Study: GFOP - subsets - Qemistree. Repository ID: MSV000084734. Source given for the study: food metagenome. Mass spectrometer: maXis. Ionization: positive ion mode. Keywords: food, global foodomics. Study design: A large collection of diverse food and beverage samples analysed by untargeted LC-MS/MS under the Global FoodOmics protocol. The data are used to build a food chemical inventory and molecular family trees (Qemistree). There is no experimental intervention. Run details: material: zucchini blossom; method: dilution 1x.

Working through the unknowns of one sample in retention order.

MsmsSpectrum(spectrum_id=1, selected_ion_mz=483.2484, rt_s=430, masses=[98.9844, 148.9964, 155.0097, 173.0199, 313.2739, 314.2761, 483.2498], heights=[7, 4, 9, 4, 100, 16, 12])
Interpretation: C23H41NaO7P+; most likely C23H41O7P as [M+Na]+. No structure assigned. Class: Glycerophospholipids.
Chance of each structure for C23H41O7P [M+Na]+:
49% CCC=CCC=CCC=CCCCCCCCC(=O)OCC(O)COP(=O)(O)OCC
51% not listed

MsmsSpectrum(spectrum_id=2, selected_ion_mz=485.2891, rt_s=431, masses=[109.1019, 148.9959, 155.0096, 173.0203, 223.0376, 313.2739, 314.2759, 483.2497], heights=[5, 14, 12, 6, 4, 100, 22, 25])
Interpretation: Probably LPG 16:0, C22H45O9P, as [M+H]+.

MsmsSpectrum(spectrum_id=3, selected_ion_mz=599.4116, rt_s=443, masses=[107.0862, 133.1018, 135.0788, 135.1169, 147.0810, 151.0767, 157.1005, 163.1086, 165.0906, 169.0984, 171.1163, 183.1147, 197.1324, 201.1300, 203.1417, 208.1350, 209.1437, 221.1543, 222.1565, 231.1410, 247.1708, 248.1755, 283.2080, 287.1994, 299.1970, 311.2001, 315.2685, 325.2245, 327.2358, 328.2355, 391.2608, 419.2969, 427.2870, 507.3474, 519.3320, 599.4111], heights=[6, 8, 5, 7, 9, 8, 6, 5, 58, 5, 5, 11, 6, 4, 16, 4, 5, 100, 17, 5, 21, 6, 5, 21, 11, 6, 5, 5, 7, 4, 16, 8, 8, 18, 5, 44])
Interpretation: Peaks explained: 247.1708 C16H23O2+, 221.1543 C14H21O2+, 165.0906 C10H13O2+. Tentative composition C40H55O4+. Class: Prenol lipids.

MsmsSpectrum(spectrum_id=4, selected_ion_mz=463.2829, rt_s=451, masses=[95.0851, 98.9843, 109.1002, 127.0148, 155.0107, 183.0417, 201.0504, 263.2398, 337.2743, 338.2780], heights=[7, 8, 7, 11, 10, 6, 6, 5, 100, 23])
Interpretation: [M+H]+ of C23H43O7P; a weak lead is CCCCCC=CCC=CCCCCCCCC(=O)OCC(O)COP(=O)(O)OCC or something close to it. Class: Glycerophospholipids.
Chance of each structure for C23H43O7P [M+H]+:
41% CCCCCC=CCC=CCCCCCCCC(=O)OCC(O)COP(=O)(O)OCC
5% CCCCCC=CCC=CCCCCCCCC(=O)OC(CO)COP(=O)(O)OCC (in silico)
54% not listed

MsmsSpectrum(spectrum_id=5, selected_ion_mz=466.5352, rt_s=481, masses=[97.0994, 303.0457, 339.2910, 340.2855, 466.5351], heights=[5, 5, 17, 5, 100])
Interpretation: Tentative composition C32H68N+.

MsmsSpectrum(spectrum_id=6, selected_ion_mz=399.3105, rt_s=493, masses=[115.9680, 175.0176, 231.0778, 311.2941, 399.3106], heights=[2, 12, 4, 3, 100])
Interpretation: Tentative composition C23H43O5+. May be an in-source fragment.

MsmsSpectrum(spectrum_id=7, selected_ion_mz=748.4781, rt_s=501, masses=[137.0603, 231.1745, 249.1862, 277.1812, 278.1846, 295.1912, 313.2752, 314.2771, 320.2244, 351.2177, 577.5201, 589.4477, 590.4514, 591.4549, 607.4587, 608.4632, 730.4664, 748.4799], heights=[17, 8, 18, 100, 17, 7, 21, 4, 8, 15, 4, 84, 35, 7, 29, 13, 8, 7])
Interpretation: Mass differences fit C2H8NO4P to 607.4587. Tentative composition C38H71NO11P+.

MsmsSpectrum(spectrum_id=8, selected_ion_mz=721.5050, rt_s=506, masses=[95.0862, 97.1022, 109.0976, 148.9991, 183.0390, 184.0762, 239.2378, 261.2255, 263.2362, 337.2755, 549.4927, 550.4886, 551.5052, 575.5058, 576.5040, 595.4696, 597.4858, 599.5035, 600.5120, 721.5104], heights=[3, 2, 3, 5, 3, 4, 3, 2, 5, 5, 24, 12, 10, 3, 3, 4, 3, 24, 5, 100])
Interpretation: Fragments with one fitting formula: 97.1022 C7H13+, 95.0862 C7H11+. No confident formula. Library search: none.

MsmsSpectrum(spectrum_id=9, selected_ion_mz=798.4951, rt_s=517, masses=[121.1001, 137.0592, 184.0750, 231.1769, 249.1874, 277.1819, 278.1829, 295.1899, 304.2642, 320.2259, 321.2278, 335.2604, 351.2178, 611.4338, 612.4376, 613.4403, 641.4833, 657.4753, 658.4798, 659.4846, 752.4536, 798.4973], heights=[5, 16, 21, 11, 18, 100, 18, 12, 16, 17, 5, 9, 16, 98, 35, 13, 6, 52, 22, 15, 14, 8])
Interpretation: Mass differences fit C2H6O to 752.4536, C2H8NO4P to 657.4753. No confident formula. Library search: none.

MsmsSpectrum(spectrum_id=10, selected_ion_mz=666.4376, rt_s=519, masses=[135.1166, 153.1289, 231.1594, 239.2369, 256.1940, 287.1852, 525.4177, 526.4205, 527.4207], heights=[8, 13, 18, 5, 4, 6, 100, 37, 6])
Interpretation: Mass differences fit C2H8NO4P to 525.4177. Fragments with one fitting formula: 135.1166 C10H15+. No confident formula. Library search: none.

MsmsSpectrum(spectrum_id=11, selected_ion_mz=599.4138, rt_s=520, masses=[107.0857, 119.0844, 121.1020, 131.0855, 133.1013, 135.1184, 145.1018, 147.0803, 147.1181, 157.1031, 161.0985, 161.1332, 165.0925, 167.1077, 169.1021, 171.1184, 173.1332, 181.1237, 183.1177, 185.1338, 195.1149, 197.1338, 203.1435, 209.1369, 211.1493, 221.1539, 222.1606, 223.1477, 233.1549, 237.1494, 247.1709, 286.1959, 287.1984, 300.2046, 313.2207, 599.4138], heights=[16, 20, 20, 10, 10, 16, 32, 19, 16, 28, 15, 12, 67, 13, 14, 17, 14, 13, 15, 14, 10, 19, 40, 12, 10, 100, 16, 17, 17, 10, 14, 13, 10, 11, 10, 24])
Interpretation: Main product ions: 221.1539 C14H21O2+, 203.1435 C14H19O+, 145.1018 C11H13+. Tentative composition C40H55O4+. Class: Prenol lipids.

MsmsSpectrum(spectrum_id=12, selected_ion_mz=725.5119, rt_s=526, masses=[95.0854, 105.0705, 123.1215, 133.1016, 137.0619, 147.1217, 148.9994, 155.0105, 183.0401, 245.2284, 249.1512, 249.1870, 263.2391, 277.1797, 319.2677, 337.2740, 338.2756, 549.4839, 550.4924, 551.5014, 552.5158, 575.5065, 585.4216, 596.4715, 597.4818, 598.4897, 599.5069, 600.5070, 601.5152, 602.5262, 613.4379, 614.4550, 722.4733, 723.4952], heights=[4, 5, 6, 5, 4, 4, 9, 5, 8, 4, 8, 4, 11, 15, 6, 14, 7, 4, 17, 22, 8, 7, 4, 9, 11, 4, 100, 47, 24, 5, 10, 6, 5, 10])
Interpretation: C41H74O8P+; most likely C41H73O8P as [M+H]+. No structure assigned.
Chance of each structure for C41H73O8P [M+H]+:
30% CCCCCC=CCC=CCCCCCCCC(=O)OCC(COP(=O)(O)OCC)OC(=O)CCCCCCCC=CCC=CCCCCC
9% CCC=CCC=CCC=CCCCCCCCCCC(=O)OC(COC(=O)CCCCCCCC=CCCCCCC)COP(=O)(O)OCC
61% not listed

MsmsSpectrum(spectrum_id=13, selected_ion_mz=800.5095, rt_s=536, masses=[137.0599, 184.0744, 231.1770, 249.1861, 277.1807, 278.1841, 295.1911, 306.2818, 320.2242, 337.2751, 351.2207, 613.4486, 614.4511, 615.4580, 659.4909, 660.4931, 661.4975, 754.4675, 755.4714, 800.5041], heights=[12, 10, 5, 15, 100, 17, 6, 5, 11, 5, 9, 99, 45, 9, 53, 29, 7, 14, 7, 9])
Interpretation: Mass differences fit C2H6O to 754.4675, C2H8NO4P to 659.4909. No confident formula. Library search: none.

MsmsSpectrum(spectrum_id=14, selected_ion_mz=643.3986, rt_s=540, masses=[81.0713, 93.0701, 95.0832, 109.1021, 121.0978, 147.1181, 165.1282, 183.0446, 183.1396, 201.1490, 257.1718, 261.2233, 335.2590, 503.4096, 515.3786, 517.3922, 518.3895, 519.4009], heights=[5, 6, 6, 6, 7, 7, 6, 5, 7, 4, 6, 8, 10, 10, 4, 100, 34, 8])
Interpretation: Fragments with one fitting formula: 165.1282 C11H17O+, 109.1021 C8H13+, 93.0701 C7H9+. No confident formula. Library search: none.

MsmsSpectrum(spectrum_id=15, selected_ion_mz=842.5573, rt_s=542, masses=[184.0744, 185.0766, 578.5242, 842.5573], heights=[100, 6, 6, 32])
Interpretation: Tentative composition C45H81NO11P+.

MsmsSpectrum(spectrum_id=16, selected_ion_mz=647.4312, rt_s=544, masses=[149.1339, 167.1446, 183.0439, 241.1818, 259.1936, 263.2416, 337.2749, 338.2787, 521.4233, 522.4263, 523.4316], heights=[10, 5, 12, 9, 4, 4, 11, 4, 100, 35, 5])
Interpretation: Fragment formulas: 521.4233 C32H57O5+, 337.2749 C21H37O3+, 183.0439 C12H7O2+. C34H64O9P+; most likely C34H63O9P as [M+H]+. No structure assigned.
Chance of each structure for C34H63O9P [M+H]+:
11% CCCCCC=CCC=CCCCCCCCC(=O)OC(COC(=O)CCCCCCCCCCO)COP(=O)(O)OCC (in silico)
5% CCCCCC=CCC=CCCCCCCCC(=O)OCC(COP(=O)(O)OCC)OC(=O)CCCCCCCCCCO (in silico)
84% not listed
